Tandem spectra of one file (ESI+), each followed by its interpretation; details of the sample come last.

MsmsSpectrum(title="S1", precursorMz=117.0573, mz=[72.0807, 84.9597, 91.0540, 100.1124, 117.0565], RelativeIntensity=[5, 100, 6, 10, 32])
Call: No annotation. The spectrum may be mixed. RT = 268 s Collision energy 32.

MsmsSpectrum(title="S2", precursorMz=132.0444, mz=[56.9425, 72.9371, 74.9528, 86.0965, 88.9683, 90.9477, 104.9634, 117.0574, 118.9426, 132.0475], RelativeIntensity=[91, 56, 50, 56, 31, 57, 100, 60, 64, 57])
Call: Ion formula probably C8H6NO+. Possibly formed in the source. The spectrum may be mixed. RT = 270 s Collision energy 32.

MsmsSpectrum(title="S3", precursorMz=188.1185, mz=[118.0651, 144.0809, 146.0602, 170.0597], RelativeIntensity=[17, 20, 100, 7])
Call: Small ions: 144.0809 C10H10N+, 118.0651 C8H8N+. The spectrum may be mixed. RT = 270 s Collision energy 32.

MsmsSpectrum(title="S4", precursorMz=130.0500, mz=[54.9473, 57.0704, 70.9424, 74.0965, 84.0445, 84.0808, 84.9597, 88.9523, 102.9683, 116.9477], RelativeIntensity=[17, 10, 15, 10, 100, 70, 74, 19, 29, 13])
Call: Likely glutamic acid, NC(CCC(=O)O)C(=O)O (C5H9NO4, [M+H-H2O]+). The spectrum may be mixed. RT = 271 s Collision energy 32.

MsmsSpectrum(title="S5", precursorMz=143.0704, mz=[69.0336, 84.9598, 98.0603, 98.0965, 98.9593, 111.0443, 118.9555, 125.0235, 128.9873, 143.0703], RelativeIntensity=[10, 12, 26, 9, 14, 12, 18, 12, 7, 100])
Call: Precursor loses CH4O to 111.0443. Small ions: 111.0443 C6H7O2+, 98.0603 C5H8NO+, 69.0336 C4H5O+. The spectrum may be mixed. RT = 287 s Collision energy 32.

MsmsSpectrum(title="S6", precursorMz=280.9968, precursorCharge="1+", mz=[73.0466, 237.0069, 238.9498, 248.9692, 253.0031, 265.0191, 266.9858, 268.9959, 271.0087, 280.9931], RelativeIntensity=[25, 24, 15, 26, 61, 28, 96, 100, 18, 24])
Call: Precursor loses CO to 253.0031. The spectrum may be mixed. RT = 295 s Collision energy 32.

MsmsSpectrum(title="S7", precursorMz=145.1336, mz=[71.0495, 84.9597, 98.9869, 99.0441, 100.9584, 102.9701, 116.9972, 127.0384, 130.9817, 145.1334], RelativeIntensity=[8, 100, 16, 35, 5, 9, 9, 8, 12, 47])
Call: Ion formula probably C7H17N2O+. Much of the strong signal is not assigned to this ion. The spectrum may be mixed. RT = 299 s Collision energy 32.

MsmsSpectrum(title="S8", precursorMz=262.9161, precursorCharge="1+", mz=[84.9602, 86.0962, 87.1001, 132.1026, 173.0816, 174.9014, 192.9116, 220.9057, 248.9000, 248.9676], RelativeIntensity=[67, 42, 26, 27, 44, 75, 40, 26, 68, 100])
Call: Likely inorganic or metal-containing ion. (p = 0.80). RT = 301 s Collision energy 32.

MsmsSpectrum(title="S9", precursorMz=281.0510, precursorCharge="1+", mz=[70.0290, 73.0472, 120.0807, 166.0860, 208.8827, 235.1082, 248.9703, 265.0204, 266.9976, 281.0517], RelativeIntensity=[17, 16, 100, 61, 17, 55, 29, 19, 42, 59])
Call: Likely siloxane background ion. This scan alone may not settle the call. (p = 0.93) The spectrum may be mixed. RT = 303 s Collision energy 32.

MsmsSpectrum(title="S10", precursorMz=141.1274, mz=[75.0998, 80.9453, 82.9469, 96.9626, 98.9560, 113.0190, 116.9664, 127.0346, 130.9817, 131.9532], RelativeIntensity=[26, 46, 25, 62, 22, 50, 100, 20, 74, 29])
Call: Ion formula probably C9H17O+. Much of the strong signal is not assigned to this ion. The spectrum may be mixed. RT = 309 s Collision energy 32.

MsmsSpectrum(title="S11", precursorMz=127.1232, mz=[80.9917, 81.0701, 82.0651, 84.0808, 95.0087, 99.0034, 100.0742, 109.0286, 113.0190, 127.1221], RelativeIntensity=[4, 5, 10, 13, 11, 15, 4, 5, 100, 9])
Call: Ion formula probably C7H15N2+. The call may need more than this one scan. Much of the strong signal is not assigned to this ion. The spectrum may be mixed. RT = 312 s Collision energy 32.

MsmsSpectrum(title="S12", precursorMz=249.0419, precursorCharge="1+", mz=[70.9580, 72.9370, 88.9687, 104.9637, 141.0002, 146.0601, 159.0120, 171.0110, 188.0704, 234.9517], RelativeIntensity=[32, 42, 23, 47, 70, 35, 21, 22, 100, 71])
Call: No annotation. RT = 314 s Collision energy 32.

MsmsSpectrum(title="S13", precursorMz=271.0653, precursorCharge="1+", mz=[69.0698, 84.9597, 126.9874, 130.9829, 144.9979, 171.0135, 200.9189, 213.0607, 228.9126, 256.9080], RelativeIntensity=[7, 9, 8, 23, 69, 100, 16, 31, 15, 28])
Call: Small ions: 69.0698 C5H9+. Tentative formulas, best first: C13H11N4OS+ (score 0.09, explains 50%). RT = 314 s Collision energy 32.

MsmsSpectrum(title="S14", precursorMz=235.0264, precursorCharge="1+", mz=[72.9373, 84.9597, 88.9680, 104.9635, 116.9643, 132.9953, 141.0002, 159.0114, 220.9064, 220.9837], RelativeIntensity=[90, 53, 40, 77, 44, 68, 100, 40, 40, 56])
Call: Likely inorganic or metal-containing ion. (p = 0.80) The spectrum may be mixed. RT = 315 s Collision energy 32.

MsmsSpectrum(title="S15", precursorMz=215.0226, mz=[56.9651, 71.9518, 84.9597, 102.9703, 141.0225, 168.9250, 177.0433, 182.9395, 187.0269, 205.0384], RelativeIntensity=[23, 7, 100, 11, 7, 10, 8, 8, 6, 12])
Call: Likely inorganic or metal-containing ion. (p = 0.80) The spectrum may be mixed. RT = 315 s Collision energy 32.

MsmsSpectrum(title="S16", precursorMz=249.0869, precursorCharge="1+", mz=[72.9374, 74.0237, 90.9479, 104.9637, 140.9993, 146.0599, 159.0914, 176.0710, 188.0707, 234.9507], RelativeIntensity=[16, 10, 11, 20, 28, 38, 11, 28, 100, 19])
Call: Likely formula C12H12N2O4 ([M+H]+, ion C12H13N2O4+). (p = 0.89) The spectrum may be mixed. RT = 316 s Collision energy 32.
Annotated peaks: 74.0237 = C2H4NO2+; 146.0599 = C9H8NO+; 159.0914 = C10H11N2+ (C2H2O4 lost); 176.0710 = C10H10NO2+ (C2H3NO2 lost); 188.0707 = C11H10NO2+ (CH3NO2 lost)
Ranked candidates for C12H12N2O4 [M+H]+: 3-(2-amino-2-carboxyethyl)indole-1-carboxylic acid, NC(Cc1cn(C(=O)O)c2ccccc12)C(=O)O, p=35%; 2-(carboxyamino)-3-(1H-indol-3-yl)propanoic acid, O=C(O)NC(Cc1c[nH]c2ccccc12)C(=O)O, p=14%; other, p=51%

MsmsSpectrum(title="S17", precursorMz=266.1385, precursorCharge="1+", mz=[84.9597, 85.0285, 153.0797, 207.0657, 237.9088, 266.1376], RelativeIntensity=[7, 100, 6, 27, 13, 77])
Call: Ion formula probably C14H20NO4+. (p = 0.64). RT = 316 s Collision energy 32.
Annotated peaks: 85.0285 = C4H5O2+; 207.0657 = C11H11O4+ (C3H9N lost); 266.1376 = precursor

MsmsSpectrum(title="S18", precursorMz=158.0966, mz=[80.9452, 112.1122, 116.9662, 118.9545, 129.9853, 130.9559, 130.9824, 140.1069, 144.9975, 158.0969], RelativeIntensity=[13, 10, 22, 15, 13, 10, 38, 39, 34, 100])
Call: No confident match or formula. The spectrum may be mixed. RT = 316 s Collision energy 32.

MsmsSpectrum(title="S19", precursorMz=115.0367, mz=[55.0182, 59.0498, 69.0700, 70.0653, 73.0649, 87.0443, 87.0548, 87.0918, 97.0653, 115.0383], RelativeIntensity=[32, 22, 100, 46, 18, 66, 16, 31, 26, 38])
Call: Not annotated. The spectrum may be mixed. RT = 321 s Collision energy 32.

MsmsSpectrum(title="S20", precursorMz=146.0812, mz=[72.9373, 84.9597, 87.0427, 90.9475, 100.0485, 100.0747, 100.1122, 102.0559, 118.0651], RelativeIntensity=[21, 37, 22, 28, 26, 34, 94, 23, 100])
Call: Ion formula C6H12NO3+; adduct and structure open. Another ion of the same compound would help confirm this. The spectrum may be mixed. RT = 324 s Collision energy 32.

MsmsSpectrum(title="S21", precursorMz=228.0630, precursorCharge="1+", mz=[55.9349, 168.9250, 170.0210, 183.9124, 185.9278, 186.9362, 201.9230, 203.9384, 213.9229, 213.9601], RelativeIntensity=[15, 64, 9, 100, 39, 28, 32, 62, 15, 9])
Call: Likely inorganic or metal-containing ion. (p = 0.80) The spectrum may be mixed. RT = 327 s Collision energy 32.

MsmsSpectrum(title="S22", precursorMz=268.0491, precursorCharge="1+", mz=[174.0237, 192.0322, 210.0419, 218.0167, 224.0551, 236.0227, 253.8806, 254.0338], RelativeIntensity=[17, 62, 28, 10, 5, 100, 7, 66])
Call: Probably not a sample metabolite as such: calcium adduct ion, CaC10H14NO5+. This scan alone may not settle the call. (p = 0.78). RT = 327 s Collision energy 32.

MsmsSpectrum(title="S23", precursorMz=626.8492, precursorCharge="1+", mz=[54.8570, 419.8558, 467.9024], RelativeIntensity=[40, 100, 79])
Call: Likely inorganic or metal-containing ion. This scan alone may not settle the call. (p = 0.78). RT = 331 s Collision energy 32.

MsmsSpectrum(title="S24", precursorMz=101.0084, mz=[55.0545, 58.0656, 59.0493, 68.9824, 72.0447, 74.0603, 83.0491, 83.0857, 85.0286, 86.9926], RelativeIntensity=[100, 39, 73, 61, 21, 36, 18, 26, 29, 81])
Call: Precursor loses CH4O to 68.9824. The spectrum may be mixed. RT = 332 s Collision energy 32.

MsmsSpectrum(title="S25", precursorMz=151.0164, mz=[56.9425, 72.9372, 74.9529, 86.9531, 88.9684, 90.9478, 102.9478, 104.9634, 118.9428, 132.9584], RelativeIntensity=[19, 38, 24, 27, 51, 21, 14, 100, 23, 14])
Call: Likely inorganic or metal-containing ion. (p = 0.80) The spectrum may be mixed. RT = 332 s Collision energy 32.

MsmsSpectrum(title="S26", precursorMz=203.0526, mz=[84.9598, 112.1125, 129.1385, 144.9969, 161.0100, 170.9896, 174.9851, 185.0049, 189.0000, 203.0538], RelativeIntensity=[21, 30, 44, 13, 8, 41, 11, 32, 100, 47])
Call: No annotation. The spectrum may be mixed. RT = 338 s Collision energy 32.

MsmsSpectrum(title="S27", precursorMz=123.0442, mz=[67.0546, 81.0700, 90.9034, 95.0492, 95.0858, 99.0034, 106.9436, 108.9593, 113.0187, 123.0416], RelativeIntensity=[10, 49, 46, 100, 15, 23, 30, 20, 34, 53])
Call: Precursor loses CO to 95.0492. Small ions: 95.0492 C6H7O+, 67.0546 C5H7+. The spectrum may be mixed. RT = 340 s Collision energy 32.

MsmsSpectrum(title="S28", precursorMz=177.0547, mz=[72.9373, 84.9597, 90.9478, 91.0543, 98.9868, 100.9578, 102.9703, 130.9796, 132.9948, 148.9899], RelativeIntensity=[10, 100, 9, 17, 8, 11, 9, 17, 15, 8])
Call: Probably not a sample metabolite as such: calcium adduct ion, CaC5H12N3Na+. (p = 0.57) The spectrum may be mixed. RT = 341 s Collision energy 32.

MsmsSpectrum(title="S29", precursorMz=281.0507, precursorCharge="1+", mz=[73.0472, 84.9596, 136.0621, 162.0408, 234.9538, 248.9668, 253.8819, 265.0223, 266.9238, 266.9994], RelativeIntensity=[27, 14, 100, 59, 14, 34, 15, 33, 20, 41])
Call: Probably not a sample metabolite as such: magnesium adduct ion, MgC8H16NO6Cl+. (p = 0.53) The spectrum may be mixed. RT = 345 s Collision energy 32.

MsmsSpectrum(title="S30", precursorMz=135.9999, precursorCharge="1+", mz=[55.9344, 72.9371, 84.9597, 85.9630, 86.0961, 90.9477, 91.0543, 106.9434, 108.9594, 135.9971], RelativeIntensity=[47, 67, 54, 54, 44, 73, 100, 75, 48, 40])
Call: Likely inorganic or metal-containing ion. (p = 0.80) The spectrum may be mixed. RT = 350 s Collision energy 32.

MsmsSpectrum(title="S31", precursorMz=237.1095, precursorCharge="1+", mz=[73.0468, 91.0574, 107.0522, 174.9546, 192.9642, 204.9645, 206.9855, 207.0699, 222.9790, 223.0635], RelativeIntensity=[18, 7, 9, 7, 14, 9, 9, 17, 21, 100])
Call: Likely siloxane background ion. (p = 0.95) The spectrum may be mixed. RT = 353 s Collision energy 32.

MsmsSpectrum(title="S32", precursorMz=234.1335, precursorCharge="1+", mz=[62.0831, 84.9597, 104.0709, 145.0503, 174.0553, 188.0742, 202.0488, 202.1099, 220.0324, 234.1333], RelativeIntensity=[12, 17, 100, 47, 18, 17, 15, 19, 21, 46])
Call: Likely formula C10H19NO5 ([M+H]+, ion C10H20NO5+). Class: Carboxylic acids and derivatives. (p = 0.82). RT = 356 s Collision energy 32.
Annotated peaks: 104.0709 = C4H10NO2+; 145.0503 = C6H9O4+ (C4H11NO lost); 234.1333 = precursor
Ranked candidates for C10H19NO5 [M+H]+: Hopantenic acid, CC(C)(CO)C(O)C(=O)NCCCC(=O)O, p=49%; other, p=51%

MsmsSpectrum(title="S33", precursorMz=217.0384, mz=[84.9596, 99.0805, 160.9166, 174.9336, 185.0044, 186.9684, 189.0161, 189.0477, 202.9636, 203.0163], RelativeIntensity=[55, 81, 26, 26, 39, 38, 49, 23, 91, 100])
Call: No confident match or formula. The spectrum may be mixed. RT = 362 s Collision energy 32.

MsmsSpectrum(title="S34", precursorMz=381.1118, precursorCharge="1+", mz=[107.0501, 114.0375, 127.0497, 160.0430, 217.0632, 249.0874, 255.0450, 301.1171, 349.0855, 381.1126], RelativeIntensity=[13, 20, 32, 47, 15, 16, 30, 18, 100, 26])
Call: Likely formula C17H20N2O6S ([M+H]+, ion C17H21N2O6S+). Class: Peptidomimetics. This scan alone may not settle the call. (p = 0.92). RT = 363 s Collision energy 32.
Annotated peaks: 107.0501 = C7H7O+; 114.0375 = C5H8NS+; 127.0497 = C5H7N2O2+; 160.0430 = C6H10NO2S+; 249.0874 = C12H13N2O4+; 349.0855 = C16H17N2O5S+ (CH4O lost); 381.1126 = precursor
Ranked candidates for C17H20N2O6S [M+H]+: COC1(NC(=O)COc2ccccc2)C(=O)N2C(C(=O)O)C(C)(C)SC21, p=12%; other, p=88%

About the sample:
Organism or sample type: Homo sapiens
MS platform: Thermo Q Exactive HF-X Orbitrap
Material: NIST SRM 1950 blood plasma
Run type: standard
Sample: chromatography: Reversed phase; Acquity UPLC HSS T3 C18 (100 x 2.1mm, 1.8um)
Project: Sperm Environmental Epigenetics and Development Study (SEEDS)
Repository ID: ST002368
